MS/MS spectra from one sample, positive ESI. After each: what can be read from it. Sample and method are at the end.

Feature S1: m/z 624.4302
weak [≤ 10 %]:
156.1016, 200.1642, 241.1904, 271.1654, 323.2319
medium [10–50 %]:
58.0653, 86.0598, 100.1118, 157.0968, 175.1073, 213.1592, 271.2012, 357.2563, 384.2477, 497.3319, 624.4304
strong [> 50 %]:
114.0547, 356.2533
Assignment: Likely formula C32H57N5O7 ([M+H]+, ion C32H58N5O7+). It comes off at 372 s.
Peak formulas, by exact mass: 624.4304: C32H58N5O7+ precursor | 497.3319: C25H45N4O6+ | 384.2477: C19H34N3O5+ | 356.2533: C18H34N3O4+ | 323.2319: C18H31N2O3+ | 271.2012: C14H27N2O3+ | 271.1654: C13H23N2O4+ | 241.1904: C13H25N2O2+ | 213.1592: C11H21N2O2+ | 200.1642: C11H22NO2+ | 175.1073: C7H15N2O3+ | 157.0968: C7H13N2O2+ | 156.1016: C8H14NO2+ | 114.0547: C5H8NO2+ | 100.1118: C6H14N+ | 86.0598: C4H8NO+ | 58.0653: C3H8N+

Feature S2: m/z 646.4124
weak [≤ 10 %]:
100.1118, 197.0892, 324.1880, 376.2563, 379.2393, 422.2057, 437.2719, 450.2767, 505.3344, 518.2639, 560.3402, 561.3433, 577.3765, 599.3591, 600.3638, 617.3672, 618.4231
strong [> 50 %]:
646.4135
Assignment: Ion formula probably C32H57N5NaO7+. It comes off at 372 s.
Peak formulas, by exact mass: 646.4135: C32H57N5NaO7+ precursor | 560.3402: C27H47N5NaO6+ | 505.3344: C25H46N4NaO5+ | 450.2767: C29H38O4+• | 437.2719: C20H38N4NaO5+ | 376.2563: C19H35N3NaO3+ | 197.0892: C7H14N2NaO3+ | 100.1118: C6H14N+

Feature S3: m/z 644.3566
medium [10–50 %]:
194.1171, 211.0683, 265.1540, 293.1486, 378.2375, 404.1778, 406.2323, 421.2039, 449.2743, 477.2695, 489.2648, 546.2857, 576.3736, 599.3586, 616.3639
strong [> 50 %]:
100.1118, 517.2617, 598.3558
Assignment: Small ions: 100.1118 C6H14N+. No confident formula. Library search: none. It comes off at 375 s.

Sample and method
Organism: Alternaria
MS platform: Q Exactive
Time: 3 weeks
Material: fungal culture extract
Method: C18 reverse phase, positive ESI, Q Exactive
Extract: ethyl acetate
Project: Chemical and Genetic Fungal Diversity
